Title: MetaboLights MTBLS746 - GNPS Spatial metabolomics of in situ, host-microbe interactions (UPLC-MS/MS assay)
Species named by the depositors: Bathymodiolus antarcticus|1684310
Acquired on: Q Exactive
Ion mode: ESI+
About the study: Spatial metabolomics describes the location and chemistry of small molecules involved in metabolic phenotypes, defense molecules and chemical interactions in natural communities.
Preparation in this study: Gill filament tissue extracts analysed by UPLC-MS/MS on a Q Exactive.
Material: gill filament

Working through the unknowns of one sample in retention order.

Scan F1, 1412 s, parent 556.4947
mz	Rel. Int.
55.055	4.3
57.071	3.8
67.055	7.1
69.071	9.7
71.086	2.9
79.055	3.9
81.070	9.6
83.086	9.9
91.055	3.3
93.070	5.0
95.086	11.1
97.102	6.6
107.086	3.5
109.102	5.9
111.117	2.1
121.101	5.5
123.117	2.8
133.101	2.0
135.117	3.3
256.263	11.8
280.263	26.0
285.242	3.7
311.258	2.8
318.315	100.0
Fragments with one fitting formula: 109.102 C8H13+, 97.102 C7H13+, 95.086 C7H11+, 93.070 C7H9+, 83.086 C6H11+, 81.070 C6H9+, 69.071 C5H9+, 67.055 C5H7+.

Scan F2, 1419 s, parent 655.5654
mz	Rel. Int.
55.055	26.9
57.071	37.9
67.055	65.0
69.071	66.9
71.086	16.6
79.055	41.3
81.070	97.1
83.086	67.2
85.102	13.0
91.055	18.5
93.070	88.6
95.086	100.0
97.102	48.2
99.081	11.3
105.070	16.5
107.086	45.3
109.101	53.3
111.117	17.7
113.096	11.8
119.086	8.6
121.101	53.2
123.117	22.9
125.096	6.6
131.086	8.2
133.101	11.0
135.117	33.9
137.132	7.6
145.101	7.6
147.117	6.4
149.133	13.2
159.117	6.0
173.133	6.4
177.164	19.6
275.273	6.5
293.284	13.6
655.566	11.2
Tentative composition C43H75O4+.
Peaks:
55.055: C4H7+
57.071: C4H9+
67.055: C5H7+
69.071: C5H9+
71.086: C5H11+
79.055: C6H7+
81.070: C6H9+
83.086: C6H11+
85.102: C6H13+
91.055: C7H7+
93.070: C7H9+
95.086: C7H11+
97.102: C7H13+
99.081: C6H11O+
105.070: C8H9+
107.086: C8H11+
109.101: C8H13+
111.117: C8H15+
113.096: C7H13O+
119.086: C9H11+
123.117: C9H15+
125.096: C8H13O+
131.086: C10H11+
133.101: C10H13+
135.117: C10H15+
137.132: C10H17+
145.101: C11H13+
147.117: C11H15+
149.133: C11H17+
159.117: C12H15+
173.133: C13H17+
177.164: C13H21+
655.566: C43H75O4+ (precursor)

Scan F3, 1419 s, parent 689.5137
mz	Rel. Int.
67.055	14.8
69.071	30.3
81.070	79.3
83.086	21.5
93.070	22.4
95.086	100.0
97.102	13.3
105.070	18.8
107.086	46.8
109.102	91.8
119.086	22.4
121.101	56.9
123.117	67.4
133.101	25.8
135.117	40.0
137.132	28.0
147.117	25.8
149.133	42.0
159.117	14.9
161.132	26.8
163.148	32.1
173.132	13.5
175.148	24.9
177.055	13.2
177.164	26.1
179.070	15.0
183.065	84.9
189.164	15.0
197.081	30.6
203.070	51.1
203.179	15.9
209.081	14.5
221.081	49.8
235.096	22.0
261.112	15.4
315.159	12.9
Formula candidates: C45H69O5+, score 0.66. Top candidate: [M+H]+ of C45H68O5. If C45H69O5+: assigned ions: 315.159 C19H23O4+, 261.112 C15H17O4+, 235.096 C13H15O4+, 221.081 C12H13O4+, 209.081 C11H13O4+, 203.179 C15H23+, 203.070 C12H11O3+, 197.081 C10H13O4+, 189.164 C14H21+, 183.065 C9H11O4+, 179.070 C10H11O3+, 177.164 C13H21+, 177.055 C10H9O3+, 175.148 C13H19+, 173.132 C13H17+, 163.148 C12H19+, 161.132 C12H17+, 159.117 C12H15+, 149.133 C11H17+, 147.117 C11H15+, 137.132 C10H17+, 135.117 C10H15+, 133.101 C10H13+, 123.117 C9H15+, 119.086 C9H11+, 109.102 C8H13+, 107.086 C8H11+, 105.070 C8H9+, 97.102 C7H13+, 95.086 C7H11+, 93.070 C7H9+, 83.086 C6H11+, 81.070 C6H9+, 69.071 C5H9+, 67.055 C5H7+.

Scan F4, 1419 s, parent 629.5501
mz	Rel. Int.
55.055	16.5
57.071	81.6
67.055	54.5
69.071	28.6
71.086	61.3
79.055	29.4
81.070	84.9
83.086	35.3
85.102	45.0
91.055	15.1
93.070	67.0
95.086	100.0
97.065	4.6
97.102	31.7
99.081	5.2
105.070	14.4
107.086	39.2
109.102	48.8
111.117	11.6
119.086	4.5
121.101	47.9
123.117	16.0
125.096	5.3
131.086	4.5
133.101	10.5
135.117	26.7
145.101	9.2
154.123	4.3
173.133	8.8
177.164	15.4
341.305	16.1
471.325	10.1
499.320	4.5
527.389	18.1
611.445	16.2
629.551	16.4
Tentative composition C41H73O4+.
Peaks:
55.055: C4H7+
57.071: C4H9+
67.055: C5H7+
69.071: C5H9+
71.086: C5H11+
79.055: C6H7+
81.070: C6H9+
83.086: C6H11+
85.102: C6H13+
91.055: C7H7+
93.070: C7H9+
95.086: C7H11+
97.065: C6H9O+
97.102: C7H13+
99.081: C6H11O+
105.070: C8H9+
107.086: C8H11+
109.102: C8H13+
111.117: C8H15+
119.086: C9H11+
123.117: C9H15+
125.096: C8H13O+
131.086: C10H11+
133.101: C10H13+
135.117: C10H15+
145.101: C11H13+
173.133: C13H17+
177.164: C13H21+
629.551: C41H73O4+ (precursor)

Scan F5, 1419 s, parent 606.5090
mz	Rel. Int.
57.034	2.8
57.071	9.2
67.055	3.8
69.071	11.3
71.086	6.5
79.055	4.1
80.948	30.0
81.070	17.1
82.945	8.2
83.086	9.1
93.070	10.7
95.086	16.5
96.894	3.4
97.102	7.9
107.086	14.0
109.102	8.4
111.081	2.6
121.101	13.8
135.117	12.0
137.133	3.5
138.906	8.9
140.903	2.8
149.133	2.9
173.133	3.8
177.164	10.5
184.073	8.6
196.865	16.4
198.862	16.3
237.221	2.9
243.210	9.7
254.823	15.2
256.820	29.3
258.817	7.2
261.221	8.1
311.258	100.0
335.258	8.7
The ion is C37H68NO5+.

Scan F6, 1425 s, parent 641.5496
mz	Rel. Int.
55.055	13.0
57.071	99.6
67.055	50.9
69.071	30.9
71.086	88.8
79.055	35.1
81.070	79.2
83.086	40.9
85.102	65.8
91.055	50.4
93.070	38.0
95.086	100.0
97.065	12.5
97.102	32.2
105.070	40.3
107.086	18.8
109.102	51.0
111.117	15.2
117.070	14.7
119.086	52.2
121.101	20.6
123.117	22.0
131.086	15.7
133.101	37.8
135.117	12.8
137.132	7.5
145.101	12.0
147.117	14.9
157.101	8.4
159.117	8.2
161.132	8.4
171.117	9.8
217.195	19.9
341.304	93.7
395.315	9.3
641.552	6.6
Tentative composition C42H73O4+.
Peaks:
55.055: C4H7+
57.071: C4H9+
67.055: C5H7+
69.071: C5H9+
71.086: C5H11+
79.055: C6H7+
81.070: C6H9+
83.086: C6H11+
85.102: C6H13+
91.055: C7H7+
93.070: C7H9+
95.086: C7H11+
97.065: C6H9O+
97.102: C7H13+
105.070: C8H9+
107.086: C8H11+
109.102: C8H13+
111.117: C8H15+
117.070: C9H9+
119.086: C9H11+
123.117: C9H15+
131.086: C10H11+
133.101: C10H13+
135.117: C10H15+
137.132: C10H17+
145.101: C11H13+
147.117: C11H15+
157.101: C12H13+
159.117: C12H15+
161.132: C12H17+
171.117: C13H15+
217.195: C16H25+
641.552: C42H73O4+ (precursor)

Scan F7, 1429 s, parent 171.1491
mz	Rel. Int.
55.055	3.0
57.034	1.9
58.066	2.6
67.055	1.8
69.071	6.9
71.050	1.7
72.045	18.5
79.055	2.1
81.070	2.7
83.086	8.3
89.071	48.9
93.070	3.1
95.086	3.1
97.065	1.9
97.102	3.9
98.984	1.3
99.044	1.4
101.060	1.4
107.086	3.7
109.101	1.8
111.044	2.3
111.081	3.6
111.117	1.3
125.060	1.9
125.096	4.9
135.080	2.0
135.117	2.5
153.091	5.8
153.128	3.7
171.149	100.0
Tentatively 3-Cyclohexyl-1,1-dimethylurea, CN(C)C(=O)NC1CCCCC1 or a related isomer (C9H18N2O, [M+H]+).
Chance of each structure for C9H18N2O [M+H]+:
3-Cyclohexyl-1,1-dimethylurea, CN(C)C(=O)NC1CCCCC1, p=0.29
something else, p=0.71
Peaks:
55.055: C4H7+
58.066: C3H8N+
69.071: C5H9+
72.045: C3H6NO+ (C6H13N lost)
79.055: C6H7+ (C3H12N2O lost)
81.070: C6H9+ (C3H10N2O lost)
83.086: C6H11+ (C3H8N2O lost)
89.071: C3H9N2O+ (C6H10 lost)
93.070: C7H9+ (C2H10N2O lost)
95.086: C7H11+ (C2H8N2O lost)
97.102: C7H13+ (C2H6N2O lost)
107.086: C8H11+ (CH8N2O lost)
111.081: C7H11O+ (C2H8N2 lost)
125.096: C8H13O+ (CH6N2 lost)
171.149: C9H19N2O+ (precursor)

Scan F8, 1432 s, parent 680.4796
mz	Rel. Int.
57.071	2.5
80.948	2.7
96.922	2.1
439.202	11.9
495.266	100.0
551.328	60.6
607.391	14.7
Tentatively Tris(2,4-di-tert-butylphenyl)phosphate, CC(C)(C)c1ccc(OP(=O)(Oc2ccc(C(C)(C)C)cc2C(C)(C)C)Oc2ccc(C(C)(C)C)cc2C(C)(C)C)c(C(C)(C)C)c1 or a related isomer (C42H63O4P, [M+NH4]+). Likely class: Organic phosphoric acids and derivatives.
Chance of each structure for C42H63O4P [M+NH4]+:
Tris(2,4-di-tert-butylphenyl)phosphate, CC(C)(C)c1ccc(OP(=O)(Oc2ccc(C(C)(C)C)cc2C(C)(C)C)Oc2ccc(C(C)(C)C)cc2C(C)(C)C)c(C(C)(C)C)c1, p=0.32
something else, p=0.68
Peaks:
495.266: C30H40O4P+
551.328: C34H48O4P+
607.391: C38H56O4P+ (C4H11N lost)

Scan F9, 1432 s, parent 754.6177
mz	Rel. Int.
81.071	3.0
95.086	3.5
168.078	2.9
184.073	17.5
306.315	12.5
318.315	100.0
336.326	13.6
Tentatively the lipid HexCer 38:2;O2 (C44H83NO8, [M+H]+).
Peaks:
184.073: C9H12O4+•
306.315: C21H40N+
318.315: C22H40N+

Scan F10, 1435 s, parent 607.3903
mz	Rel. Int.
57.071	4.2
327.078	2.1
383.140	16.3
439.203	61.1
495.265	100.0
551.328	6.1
C38H56O4P+; most likely C38H55O4P as [M+H]+. No structure assigned.

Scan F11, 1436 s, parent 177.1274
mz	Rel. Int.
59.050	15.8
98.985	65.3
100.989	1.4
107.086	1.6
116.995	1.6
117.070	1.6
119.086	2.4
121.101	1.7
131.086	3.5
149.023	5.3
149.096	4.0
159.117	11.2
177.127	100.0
The ion is C12H17O+.

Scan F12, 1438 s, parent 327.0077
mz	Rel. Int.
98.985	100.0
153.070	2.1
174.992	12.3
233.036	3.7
Tentative composition C9H19Cl3O4P+. Likely class: Organic phosphoric acids and derivatives.
Chance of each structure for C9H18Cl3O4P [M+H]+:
Tris(1-chloro-2-propyl)phosphate, CC(CCl)OP(=O)(OC(C)CCl)OC(C)CCl, p=0.30
Tris(2-chloropropyl) phosphate, CC(Cl)COP(=O)(OCC(C)Cl)OCC(C)Cl, p=0.04
something else, p=0.66

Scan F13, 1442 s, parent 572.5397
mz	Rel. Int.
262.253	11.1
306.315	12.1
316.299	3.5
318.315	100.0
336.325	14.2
Tentative composition C38H70NO2+.

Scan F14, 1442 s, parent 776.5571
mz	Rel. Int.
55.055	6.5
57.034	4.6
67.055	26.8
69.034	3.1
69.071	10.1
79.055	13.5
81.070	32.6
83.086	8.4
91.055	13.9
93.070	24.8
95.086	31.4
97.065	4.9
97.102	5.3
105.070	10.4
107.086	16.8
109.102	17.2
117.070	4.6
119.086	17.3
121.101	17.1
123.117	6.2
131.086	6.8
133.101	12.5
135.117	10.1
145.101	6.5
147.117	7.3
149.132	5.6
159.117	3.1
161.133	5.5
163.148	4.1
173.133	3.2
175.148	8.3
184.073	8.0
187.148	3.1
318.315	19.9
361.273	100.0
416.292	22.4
The ion is C45H79NO7P+.
Peaks:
55.055: C4H7+
57.034: C3H5O+
67.055: C5H7+
69.071: C5H9+
79.055: C6H7+
81.070: C6H9+
83.086: C6H11+
91.055: C7H7+
93.070: C7H9+
95.086: C7H11+
97.065: C6H9O+
97.102: C7H13+
105.070: C8H9+
107.086: C8H11+
109.102: C8H13+
117.070: C9H9+
119.086: C9H11+
123.117: C9H15+
131.086: C10H11+
133.101: C10H13+
135.117: C10H15+
145.101: C11H13+
147.117: C11H15+
149.132: C11H17+
161.133: C12H17+
163.148: C12H19+
175.148: C13H19+
184.073: C5H15NO4P+
416.292: C26H40O4+•

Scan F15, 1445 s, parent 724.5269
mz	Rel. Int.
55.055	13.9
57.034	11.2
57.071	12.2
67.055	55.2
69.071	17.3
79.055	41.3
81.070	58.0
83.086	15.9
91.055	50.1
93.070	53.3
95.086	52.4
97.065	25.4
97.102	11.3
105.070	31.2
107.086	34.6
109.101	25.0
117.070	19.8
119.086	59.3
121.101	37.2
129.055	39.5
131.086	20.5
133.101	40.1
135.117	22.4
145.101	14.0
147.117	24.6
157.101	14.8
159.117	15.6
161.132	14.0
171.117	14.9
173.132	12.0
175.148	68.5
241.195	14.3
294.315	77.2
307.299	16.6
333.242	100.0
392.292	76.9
The ion is C41H75NO7P+. Likely class: Glycerophospholipids.
Peaks:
55.055: C4H7+
57.034: C3H5O+
57.071: C4H9+
67.055: C5H7+
69.071: C5H9+
79.055: C6H7+
81.070: C6H9+
83.086: C6H11+
91.055: C7H7+
93.070: C7H9+
95.086: C7H11+
97.065: C6H9O+
97.102: C7H13+
105.070: C8H9+
107.086: C8H11+
109.101: C8H13+
117.070: C9H9+
119.086: C9H11+
129.055: C6H9O3+
131.086: C10H11+
133.101: C10H13+
135.117: C10H15+
145.101: C11H13+
147.117: C11H15+
157.101: C12H13+
159.117: C12H15+
161.132: C12H17+
171.117: C13H15+
173.132: C13H17+
175.148: C13H19+
241.195: C18H25+
392.292: C24H40O4+•

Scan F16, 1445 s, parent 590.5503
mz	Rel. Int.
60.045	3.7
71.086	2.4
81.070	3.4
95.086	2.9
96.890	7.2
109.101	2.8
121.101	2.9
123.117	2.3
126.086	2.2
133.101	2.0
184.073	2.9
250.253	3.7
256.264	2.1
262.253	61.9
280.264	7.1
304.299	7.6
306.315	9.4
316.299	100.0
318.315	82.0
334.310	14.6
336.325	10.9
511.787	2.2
The ion is C38H72NO3+.
